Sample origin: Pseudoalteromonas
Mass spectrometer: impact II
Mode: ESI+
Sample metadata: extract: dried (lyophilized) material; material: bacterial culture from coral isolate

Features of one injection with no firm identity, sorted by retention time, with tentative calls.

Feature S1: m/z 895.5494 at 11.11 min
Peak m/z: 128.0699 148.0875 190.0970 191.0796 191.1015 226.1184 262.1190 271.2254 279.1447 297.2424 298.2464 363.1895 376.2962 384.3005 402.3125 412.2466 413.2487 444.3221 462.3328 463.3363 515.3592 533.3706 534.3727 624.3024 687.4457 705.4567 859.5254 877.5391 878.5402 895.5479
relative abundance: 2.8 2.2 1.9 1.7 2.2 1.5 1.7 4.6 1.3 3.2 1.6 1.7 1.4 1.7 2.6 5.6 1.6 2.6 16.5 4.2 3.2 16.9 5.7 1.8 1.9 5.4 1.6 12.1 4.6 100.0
annotation: [C6H10NO2+] [C8H10N3+] [C10H12N3O+] - - [C10H16N3O3+] [C13H16N3O3+] - - [C18H33O3+] - [C15H23N8O3+] [C22H38N3O2+] [C24H38N3O+] - - - [C26H42N3O3+] - - - [C29H49N4O5+] - [C31H46NO12+] - - [C43H71N8O10+ (2 H2O lost)] [C43H73N8O11+ (H2O lost)] - [C43H75N8O12+ precursor]
Best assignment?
Tentatively Pseudoalteropeptide A, CCCCCCC=CCCCCCCCC(=O)NC(Cc1cnc[nH]1)C(O)CC(O)CC(=O)NC(C)C(=O)NC(CCCN(O)C(C)=O)C(=O)NC(CCCN(O)C(C)=O)C(=O)O or a related isomer (C43H74N8O12, [M+H]+).
Candidates for C43H74N8O12 [M+H]+, with the chance of each: Pseudoalteropeptide A, CCCCCCC=CCCCCCCCC(=O)NC(Cc1cnc[nH]1)C(O)CC(O)CC(=O)NC(C)C(=O)NC(CCCN(O)C(C)=O)C(=O)NC(CCCN(O)C(C)=O)C(=O)O (0.42) | something else (0.58)

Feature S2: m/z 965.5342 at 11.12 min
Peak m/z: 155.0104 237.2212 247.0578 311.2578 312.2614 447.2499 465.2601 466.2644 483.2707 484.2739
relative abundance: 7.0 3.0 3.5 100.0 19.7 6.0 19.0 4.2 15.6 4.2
annotation: [C3H8O5P+] - - [C19H35O3+] - [C22H40O7P+] [C22H42O8P+] - [C22H44O9P+] -
Annotation?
Ion formula probably C44H87O18P2+. Class: Glycerophospholipids.

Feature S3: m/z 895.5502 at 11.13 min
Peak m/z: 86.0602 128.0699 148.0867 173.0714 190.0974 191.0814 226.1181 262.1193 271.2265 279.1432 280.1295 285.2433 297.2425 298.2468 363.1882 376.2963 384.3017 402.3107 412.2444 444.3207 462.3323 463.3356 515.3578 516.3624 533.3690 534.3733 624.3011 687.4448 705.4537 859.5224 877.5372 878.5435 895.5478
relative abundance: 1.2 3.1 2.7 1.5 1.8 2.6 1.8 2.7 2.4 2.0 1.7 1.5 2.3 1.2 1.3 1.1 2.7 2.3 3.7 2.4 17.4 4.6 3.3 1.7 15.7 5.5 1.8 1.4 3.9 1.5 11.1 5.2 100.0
annotation: [C4H8NO+] [C6H10NO2+] [C8H10N3+] [C10H9N2O+] [C10H12N3O+] [C10H11N2O2+] [C10H16N3O3+] [C13H16N3O3+] [C16H31O3+] [C12H23O7+] - [C17H33O3+] [C18H33O3+] - - [C22H38N3O2+] [C24H38N3O+] [C24H40N3O2+] - [C26H42N3O3+] - - - - - - - - - - [C43H73N8O11+ (H2O lost)] - [C43H75N8O12+ precursor]
What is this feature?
Tentatively Pseudoalteropeptide A, CCCCCCC=CCCCCCCCC(=O)NC(Cc1cnc[nH]1)C(O)CC(O)CC(=O)NC(C)C(=O)NC(CCCN(O)C(C)=O)C(=O)NC(CCCN(O)C(C)=O)C(=O)O or a related isomer (C43H74N8O12, [M+H]+).
Candidates for C43H74N8O12 [M+H]+, with the chance of each: Pseudoalteropeptide A, CCCCCCC=CCCCCCCCC(=O)NC(Cc1cnc[nH]1)C(O)CC(O)CC(=O)NC(C)C(=O)NC(CCCN(O)C(C)=O)C(=O)NC(CCCN(O)C(C)=O)C(=O)O (0.42) | something else (0.58)

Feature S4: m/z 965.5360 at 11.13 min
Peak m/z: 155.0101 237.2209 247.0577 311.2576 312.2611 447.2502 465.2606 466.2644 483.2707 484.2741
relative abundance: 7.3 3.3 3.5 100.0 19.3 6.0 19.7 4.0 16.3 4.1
annotation: [C3H8O5P+] - - [C19H35O3+] - [C22H40O7P+] [C22H42O8P+] - [C22H44O9P+] -
Which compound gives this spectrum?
Ion formula probably C44H87O18P2+. Class: Glycerophospholipids.

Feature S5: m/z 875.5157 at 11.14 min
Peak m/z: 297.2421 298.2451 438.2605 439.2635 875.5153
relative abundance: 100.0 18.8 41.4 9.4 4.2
annotation: [C18H33O3+] - [C20H41NO7P+] - [C40H81N2O14P2+ precursor]
Which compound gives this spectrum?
Ion formula probably C40H81N2O14P2+. Class: Glycerophospholipids.

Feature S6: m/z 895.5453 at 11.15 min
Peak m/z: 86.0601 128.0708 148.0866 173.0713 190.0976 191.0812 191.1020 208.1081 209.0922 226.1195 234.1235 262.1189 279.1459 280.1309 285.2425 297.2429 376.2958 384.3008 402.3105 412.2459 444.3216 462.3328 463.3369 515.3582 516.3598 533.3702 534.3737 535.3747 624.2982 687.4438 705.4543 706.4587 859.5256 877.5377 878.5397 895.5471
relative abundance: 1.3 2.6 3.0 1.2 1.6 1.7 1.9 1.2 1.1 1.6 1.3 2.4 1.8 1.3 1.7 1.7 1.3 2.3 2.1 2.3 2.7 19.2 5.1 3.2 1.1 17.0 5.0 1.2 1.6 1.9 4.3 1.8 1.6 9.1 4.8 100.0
annotation: [C4H8NO+] [C6H10NO2+] [C8H10N3+] [C10H9N2O+] [C10H12N3O+] [C10H11N2O2+] [C7H15N2O4+] [C10H14N3O2+] [C10H13N2O3+] - [C12H16N3O2+] [C13H16N3O3+] [C13H19N4O3+] [C14H14N7+] [C17H33O3+] [C18H33O3+] [C22H38N3O2+] [C24H38N3O+] [C24H40N3O2+] [C21H30N7O2+] [C26H42N3O3+] - - - - - - - [C27H42N7O10+] - - - [C43H71N8O10+ (2 H2O lost)] [C43H73N8O11+ (H2O lost)] - [C43H75N8O12+ precursor]
Best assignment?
Tentatively Pseudoalteropeptide A, CCCCCCC=CCCCCCCCC(=O)NC(Cc1cnc[nH]1)C(O)CC(O)CC(=O)NC(C)C(=O)NC(CCCN(O)C(C)=O)C(=O)NC(CCCN(O)C(C)=O)C(=O)O or a related isomer (C43H74N8O12, [M+H]+).
Candidates for C43H74N8O12 [M+H]+, with the chance of each: Pseudoalteropeptide A, CCCCCCC=CCCCCCCCC(=O)NC(Cc1cnc[nH]1)C(O)CC(O)CC(=O)NC(C)C(=O)NC(CCCN(O)C(C)=O)C(=O)NC(CCCN(O)C(C)=O)C(=O)O (0.42) | something else (0.58)

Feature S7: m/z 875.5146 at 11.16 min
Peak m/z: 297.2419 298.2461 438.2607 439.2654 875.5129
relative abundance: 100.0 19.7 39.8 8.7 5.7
annotation: [C18H33O3+] - [C20H41NO7P+] - [C40H81N2O14P2+ precursor]
Best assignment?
Ion formula probably C40H81N2O14P2+. Class: Glycerophospholipids.

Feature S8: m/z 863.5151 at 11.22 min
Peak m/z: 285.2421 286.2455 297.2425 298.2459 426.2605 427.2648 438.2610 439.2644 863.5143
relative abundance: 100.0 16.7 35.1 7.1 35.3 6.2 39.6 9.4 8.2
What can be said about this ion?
Ion formula probably C39H72N7O14+. The selected precursor is its M+1 isotope peak.

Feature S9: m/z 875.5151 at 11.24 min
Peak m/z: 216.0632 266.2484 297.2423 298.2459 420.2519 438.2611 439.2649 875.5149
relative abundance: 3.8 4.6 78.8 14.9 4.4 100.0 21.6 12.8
annotation: - [C17H32NO+] [C18H33O3+] - - [C20H41NO7P+] - [C40H81N2O14P2+ precursor]
Identity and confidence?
Ion formula probably C40H81N2O14P2+. Class: Glycerophospholipids.

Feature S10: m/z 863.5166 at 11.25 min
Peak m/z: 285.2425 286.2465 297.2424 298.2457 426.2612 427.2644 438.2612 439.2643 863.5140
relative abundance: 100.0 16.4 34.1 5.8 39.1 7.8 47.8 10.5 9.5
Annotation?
Ion formula probably C39H72N7O14+. The selected precursor is its M+1 isotope peak.

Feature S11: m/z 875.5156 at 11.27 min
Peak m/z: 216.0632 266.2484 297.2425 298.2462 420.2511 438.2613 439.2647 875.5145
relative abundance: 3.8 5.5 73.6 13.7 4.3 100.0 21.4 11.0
annotation: - [C17H32NO+] [C18H33O3+] - [C20H39NO6P+] [C20H41NO7P+] - [C40H81N2O14P2+ precursor]
Annotation?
Ion formula probably C40H81N2O14P2+. Class: Glycerophospholipids.

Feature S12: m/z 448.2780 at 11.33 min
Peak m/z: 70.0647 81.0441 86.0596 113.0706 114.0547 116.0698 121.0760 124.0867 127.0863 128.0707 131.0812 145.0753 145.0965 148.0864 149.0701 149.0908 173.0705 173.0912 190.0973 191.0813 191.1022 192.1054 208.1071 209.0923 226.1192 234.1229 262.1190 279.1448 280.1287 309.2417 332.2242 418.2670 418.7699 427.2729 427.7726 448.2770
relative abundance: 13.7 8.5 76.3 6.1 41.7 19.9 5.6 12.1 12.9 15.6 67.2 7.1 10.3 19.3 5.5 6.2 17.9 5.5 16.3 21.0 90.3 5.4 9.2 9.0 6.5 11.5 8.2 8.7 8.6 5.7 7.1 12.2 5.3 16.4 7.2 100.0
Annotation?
Precursor loses CH2O to 418.2670. Small ions: 148.0864 C8H10N3+, 145.0965 C6H13N2O2+, 145.0753 C9H9N2+, 131.0812 C5H11N2O2+, 128.0707 C6H10NO2+, 127.0863 C6H11N2O+, 124.0867 C6H10N3+, 121.0760 C7H9N2+, 114.0547 C5H8NO2+, 113.0706 C5H9N2O+, 86.0596 C4H8NO+, 81.0441 C4H5N2+, 70.0647 C4H8N+.

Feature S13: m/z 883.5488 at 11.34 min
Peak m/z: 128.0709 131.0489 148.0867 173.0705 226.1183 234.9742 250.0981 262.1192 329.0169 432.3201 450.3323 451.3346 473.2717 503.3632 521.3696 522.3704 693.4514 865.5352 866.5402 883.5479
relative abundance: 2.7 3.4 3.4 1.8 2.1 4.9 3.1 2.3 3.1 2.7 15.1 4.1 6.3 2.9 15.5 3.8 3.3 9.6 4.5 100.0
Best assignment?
Precursor loses H2O to 865.5352. Small ions: 148.0867 C8H10N3+, 128.0709 C6H10NO2+.

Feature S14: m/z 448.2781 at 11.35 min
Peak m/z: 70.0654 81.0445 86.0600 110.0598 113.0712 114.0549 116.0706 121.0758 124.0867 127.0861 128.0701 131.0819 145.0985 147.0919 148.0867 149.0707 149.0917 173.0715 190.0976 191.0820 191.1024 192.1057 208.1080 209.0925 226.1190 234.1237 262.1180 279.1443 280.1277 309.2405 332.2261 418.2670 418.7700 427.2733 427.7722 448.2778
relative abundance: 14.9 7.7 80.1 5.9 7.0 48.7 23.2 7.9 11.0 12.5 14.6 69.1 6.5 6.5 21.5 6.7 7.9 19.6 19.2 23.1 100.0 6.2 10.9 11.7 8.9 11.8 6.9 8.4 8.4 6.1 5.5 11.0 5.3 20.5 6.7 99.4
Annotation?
Precursor loses CH2O to 418.2670. Small ions: 148.0867 C8H10N3+, 147.0919 C9H11N2+, 131.0819 C5H11N2O2+, 124.0867 C6H10N3+, 121.0758 C7H9N2+, 116.0706 C5H10NO2+, 114.0549 C5H8NO2+, 113.0712 C5H9N2O+, 110.0598 C6H8NO+, 86.0600 C4H8NO+, 81.0445 C4H5N2+, 70.0654 C4H8N+.

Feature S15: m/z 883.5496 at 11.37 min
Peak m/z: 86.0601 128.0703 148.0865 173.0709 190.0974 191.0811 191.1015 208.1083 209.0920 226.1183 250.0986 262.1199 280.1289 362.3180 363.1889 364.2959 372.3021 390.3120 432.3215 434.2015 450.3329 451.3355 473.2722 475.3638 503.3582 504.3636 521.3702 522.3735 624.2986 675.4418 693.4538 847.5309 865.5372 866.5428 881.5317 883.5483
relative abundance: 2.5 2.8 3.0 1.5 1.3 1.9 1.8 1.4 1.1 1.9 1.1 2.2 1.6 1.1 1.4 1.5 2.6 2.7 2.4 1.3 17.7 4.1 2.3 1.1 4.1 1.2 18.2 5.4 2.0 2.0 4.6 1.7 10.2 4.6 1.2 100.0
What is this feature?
Precursor loses H2O to 865.5372. Small ions: 148.0865 C8H10N3+, 128.0703 C6H10NO2+, 86.0601 C4H8NO+.

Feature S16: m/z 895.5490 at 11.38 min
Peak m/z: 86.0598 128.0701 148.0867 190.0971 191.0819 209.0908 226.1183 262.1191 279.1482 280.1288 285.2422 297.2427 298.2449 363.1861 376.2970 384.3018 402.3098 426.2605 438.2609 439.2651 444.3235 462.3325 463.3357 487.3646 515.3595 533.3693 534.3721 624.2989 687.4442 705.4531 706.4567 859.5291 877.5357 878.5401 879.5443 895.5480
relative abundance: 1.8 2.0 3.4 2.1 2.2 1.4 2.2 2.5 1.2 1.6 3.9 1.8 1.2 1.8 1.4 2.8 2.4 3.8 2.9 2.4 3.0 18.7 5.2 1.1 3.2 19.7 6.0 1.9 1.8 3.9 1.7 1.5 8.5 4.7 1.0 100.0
annotation: [C4H8NO+] [C6H10NO2+] [C8H10N3+] [C10H12N3O+] [C10H11N2O2+] - [C10H16N3O3+] [C13H16N3O3+] [C18H19N2O+] [C13H18N3O4+] [C17H33O3+] [C18H33O3+] - - - [C24H38N3O+] - - - - - - - - - - - - - - - [C43H71N8O10+ (2 H2O lost)] [C43H73N8O11+ (H2O lost)] - - [C43H75N8O12+ precursor]
What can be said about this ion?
Tentatively Pseudoalteropeptide A, CCCCCCC=CCCCCCCCC(=O)NC(Cc1cnc[nH]1)C(O)CC(O)CC(=O)NC(C)C(=O)NC(CCCN(O)C(C)=O)C(=O)NC(CCCN(O)C(C)=O)C(=O)O or a related isomer (C43H74N8O12, [M+H]+).
Candidates for C43H74N8O12 [M+H]+, with the chance of each: Pseudoalteropeptide A, CCCCCCC=CCCCCCCCC(=O)NC(Cc1cnc[nH]1)C(O)CC(O)CC(=O)NC(C)C(=O)NC(CCCN(O)C(C)=O)C(=O)NC(CCCN(O)C(C)=O)C(=O)O (0.42) | something else (0.58)
